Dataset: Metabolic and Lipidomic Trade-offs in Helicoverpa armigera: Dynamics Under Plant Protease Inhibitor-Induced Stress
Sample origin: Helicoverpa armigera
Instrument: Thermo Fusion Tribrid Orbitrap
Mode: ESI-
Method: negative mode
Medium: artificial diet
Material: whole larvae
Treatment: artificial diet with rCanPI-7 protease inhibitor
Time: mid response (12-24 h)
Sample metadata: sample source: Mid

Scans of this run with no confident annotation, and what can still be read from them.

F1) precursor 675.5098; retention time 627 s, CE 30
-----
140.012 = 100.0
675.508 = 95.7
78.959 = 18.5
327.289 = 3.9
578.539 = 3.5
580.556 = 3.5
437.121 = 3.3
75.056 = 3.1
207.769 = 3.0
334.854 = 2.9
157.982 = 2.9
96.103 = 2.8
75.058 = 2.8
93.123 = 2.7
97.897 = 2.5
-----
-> Ion C36H72N2O7P-, likely [M-H]- of C36H73N2O7P; structure open. Estimated probability 0.78.
Peaks: m/z 78.959 O3P-; m/z 140.012 C2H7NO4P-; m/z 675.508 C36H72N2O7P- (precursor)

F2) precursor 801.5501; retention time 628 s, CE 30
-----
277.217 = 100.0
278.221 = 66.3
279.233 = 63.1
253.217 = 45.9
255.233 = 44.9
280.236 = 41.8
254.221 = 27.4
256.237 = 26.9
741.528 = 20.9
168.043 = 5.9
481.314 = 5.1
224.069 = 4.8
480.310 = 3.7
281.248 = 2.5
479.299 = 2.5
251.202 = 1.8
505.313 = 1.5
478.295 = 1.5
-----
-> [M+HCOO]- of PC 34:3, C42H78NO8P. What was isolated is the M+1 isotope of that ion. Estimated probability 0.91.

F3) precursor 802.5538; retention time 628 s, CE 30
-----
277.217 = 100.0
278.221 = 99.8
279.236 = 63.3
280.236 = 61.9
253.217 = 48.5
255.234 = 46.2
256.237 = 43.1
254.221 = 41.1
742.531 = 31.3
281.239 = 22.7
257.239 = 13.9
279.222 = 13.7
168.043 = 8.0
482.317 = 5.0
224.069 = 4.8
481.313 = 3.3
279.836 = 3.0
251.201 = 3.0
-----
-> Best ion formula, uncertain: C43H79NO10P-. What was isolated is the M+2 isotope of that ion.

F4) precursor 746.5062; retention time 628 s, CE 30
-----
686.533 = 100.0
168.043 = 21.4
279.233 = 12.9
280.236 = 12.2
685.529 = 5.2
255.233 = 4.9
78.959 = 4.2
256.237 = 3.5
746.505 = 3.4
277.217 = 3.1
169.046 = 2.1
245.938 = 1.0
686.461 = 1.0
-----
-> The ion is C40H74O10P-. What was isolated is the M+1 isotope of that ion. The spectrum may be mixed.

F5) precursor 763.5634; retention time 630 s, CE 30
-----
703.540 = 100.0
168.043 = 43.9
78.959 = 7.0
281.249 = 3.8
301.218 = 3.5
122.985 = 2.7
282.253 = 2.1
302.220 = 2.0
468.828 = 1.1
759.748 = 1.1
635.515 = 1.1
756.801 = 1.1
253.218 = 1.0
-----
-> Ion C40H80N2O9P-, likely [M+HCOO]- of C39H79N2O7P; structure open. Estimated probability 0.90.
Peaks: m/z 78.959 O3P-; m/z 168.043 C4H11NO4P-; m/z 703.540 C38H76N2O7P-

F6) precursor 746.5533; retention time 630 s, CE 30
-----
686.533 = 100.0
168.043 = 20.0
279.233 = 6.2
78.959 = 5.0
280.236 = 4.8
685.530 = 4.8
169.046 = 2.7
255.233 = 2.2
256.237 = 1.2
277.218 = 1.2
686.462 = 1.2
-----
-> The ion is C40H78N2O8P-. What was isolated is the M+1 isotope of that ion.

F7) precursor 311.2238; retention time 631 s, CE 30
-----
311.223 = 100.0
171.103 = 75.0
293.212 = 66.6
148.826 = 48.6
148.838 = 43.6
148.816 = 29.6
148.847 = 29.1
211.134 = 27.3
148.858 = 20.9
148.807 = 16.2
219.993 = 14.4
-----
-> The ion is C18H31O4-. Possibly formed in the source.

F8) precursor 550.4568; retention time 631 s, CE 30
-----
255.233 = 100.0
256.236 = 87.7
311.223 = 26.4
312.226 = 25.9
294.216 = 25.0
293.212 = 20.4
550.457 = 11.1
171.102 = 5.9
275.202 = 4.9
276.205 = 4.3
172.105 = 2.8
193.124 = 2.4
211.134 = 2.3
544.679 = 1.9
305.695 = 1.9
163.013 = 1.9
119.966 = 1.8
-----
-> Ion C34H61O5-, likely [M-H]- of C34H62O5; structure open. What was isolated is the M+1 isotope of that ion. Estimated probability 0.92.

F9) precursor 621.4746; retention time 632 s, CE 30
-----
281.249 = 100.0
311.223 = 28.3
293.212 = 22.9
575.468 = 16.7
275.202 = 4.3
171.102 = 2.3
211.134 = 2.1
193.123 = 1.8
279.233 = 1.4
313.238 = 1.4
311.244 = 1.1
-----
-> Best ion formula, uncertain: C37H65O7-. Estimated probability 0.85.
Peaks: m/z 275.202 C18H27O2-; m/z 281.249 C18H33O2-; m/z 293.212 C18H29O3-; m/z 311.223 C18H31O4-; m/z 575.468 C36H63O5-

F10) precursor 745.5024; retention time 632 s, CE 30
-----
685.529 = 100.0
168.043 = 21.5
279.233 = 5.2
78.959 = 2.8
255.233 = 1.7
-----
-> Best ion formula, uncertain: C40H74O10P-. Another ion of the same compound would help confirm this. The spectrum may be mixed.

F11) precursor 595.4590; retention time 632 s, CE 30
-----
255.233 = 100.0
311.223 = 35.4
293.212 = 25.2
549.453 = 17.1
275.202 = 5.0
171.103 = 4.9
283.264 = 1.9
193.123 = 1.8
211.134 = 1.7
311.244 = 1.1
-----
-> Best ion formula, uncertain: C35H63O7-. Estimated probability 0.84.
Peaks: m/z 171.103 C9H15O3-; m/z 255.233 C16H31O2-; m/z 275.202 C18H27O2-; m/z 293.212 C18H29O3-; m/z 311.223 C18H31O4-; m/z 549.453 C34H61O5-

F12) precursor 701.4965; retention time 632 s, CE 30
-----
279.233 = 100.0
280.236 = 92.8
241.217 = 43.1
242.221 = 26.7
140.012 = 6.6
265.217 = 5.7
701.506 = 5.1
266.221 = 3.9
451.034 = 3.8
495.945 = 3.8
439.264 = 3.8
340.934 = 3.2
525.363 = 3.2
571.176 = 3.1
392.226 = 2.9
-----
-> Best ion formula, uncertain: C38H71NO8P-.

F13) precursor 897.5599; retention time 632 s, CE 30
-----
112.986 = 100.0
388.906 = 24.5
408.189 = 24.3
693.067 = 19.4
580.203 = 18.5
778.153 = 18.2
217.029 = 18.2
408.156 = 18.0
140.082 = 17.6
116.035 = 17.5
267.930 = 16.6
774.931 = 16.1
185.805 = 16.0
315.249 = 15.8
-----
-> No annotation.

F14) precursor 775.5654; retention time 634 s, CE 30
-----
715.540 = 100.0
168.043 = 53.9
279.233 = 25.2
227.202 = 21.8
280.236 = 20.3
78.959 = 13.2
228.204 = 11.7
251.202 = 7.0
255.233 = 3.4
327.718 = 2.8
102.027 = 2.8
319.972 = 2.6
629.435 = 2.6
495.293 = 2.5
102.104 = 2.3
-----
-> Probably SM 35:2;O3, C40H79N2O7P, as [M+HCOO]-. Estimated probability 0.83. The spectrum may be mixed.
Peaks: m/z 78.959 O3P-; m/z 168.043 C4H11NO4P-; m/z 227.202 C14H27O2-; m/z 251.202 C16H27O2-; m/z 279.233 C18H31O2-; m/z 715.540 C39H76N2O7P-

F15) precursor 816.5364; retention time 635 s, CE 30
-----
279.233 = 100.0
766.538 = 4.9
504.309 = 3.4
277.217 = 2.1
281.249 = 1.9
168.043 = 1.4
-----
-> Best ion formula, uncertain: C44H80ClNO8P-. Estimated probability 0.66.
Peaks: m/z 279.233 C18H31O2-

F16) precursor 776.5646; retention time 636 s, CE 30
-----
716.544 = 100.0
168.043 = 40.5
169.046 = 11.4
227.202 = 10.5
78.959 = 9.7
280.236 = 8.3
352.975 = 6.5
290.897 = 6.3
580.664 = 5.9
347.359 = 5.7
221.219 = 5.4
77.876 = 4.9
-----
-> Probably SM 35:2;O3, C40H79N2O7P, as [M+HCOO]-. What was isolated is the M+1 isotope of that ion. Estimated probability 0.77.

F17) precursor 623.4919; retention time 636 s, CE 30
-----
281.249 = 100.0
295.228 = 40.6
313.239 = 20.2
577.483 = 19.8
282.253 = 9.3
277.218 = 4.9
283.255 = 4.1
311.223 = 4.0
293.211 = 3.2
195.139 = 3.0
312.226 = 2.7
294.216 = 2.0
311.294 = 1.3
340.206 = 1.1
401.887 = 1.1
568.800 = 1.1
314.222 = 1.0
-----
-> Best ion formula, uncertain: C37H67O7-. Estimated probability 0.82.
Peaks: m/z 277.218 C18H29O2-; m/z 281.249 C18H33O2-; m/z 295.228 C18H31O3-; m/z 313.239 C18H33O4-; m/z 577.483 C36H65O5-

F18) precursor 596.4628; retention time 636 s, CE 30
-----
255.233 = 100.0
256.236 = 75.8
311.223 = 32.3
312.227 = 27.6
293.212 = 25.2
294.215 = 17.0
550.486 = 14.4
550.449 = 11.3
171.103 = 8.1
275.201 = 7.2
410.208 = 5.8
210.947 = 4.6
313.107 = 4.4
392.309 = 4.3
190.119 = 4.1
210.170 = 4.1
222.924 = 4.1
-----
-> Best ion formula, uncertain: C35H63O7-. What was isolated is the M+1 isotope of that ion. Estimated probability 0.83.

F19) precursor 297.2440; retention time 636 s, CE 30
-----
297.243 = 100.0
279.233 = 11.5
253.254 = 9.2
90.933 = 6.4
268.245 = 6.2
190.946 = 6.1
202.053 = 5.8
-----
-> The ion is C18H33O3-.

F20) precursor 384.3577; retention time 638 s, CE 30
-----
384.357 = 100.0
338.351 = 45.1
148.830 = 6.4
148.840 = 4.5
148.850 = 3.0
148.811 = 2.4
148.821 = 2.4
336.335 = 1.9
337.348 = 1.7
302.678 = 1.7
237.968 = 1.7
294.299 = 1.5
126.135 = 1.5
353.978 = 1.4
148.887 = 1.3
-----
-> The ion is C24H47O3-. What was isolated is the M+1 isotope of that ion.

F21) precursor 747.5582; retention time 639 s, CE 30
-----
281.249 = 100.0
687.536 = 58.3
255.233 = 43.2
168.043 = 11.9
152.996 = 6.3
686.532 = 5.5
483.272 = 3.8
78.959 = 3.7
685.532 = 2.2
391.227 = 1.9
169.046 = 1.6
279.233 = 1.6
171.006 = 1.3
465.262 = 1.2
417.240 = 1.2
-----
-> Probably SM 34:2;O2, C39H77N2O6P, as [M+HCOO]-. What was isolated is the M+2 isotope of that ion. Estimated probability 0.75. The spectrum may be mixed.

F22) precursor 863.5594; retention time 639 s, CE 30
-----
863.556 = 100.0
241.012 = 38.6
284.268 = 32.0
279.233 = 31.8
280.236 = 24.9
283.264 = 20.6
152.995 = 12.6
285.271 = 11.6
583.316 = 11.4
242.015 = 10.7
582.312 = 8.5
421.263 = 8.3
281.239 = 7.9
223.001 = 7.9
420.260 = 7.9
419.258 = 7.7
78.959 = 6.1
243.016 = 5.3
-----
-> Probably PI 36:2, C45H83O13P, as [M-H]-. What was isolated is the M+2 isotope of that ion. Estimated probability 0.76.

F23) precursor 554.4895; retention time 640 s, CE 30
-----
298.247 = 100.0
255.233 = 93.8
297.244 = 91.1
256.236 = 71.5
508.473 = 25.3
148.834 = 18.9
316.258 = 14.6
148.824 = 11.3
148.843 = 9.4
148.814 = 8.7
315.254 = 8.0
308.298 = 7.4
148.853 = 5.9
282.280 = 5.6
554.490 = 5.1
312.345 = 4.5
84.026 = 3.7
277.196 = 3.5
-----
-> The ion is C34H65O5-. What was isolated is the M+1 isotope of that ion.

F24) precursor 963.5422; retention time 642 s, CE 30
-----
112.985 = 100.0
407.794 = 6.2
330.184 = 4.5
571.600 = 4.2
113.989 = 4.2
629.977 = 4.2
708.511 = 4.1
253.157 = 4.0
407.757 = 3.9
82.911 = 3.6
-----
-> Probably PI 35:1, C44H83O13P, as [M+CF3COO]-. Another ion of the same compound would help confirm this. Estimated probability 0.88.
Peaks: m/z 112.985 C2F3O2-; m/z 253.157 C11H26O4P-; m/z 571.600 C38H77F2-

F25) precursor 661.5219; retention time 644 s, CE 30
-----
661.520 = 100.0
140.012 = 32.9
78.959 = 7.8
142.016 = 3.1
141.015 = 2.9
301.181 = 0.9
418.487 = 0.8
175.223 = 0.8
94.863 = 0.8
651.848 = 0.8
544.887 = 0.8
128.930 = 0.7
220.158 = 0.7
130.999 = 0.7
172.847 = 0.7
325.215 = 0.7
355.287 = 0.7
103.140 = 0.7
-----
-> Tentatively the lipid PE-Cer 34:1;O2 (C36H73N2O6P, [M-H]-). What was isolated is the M+2 isotope of that ion. Estimated probability 0.68.
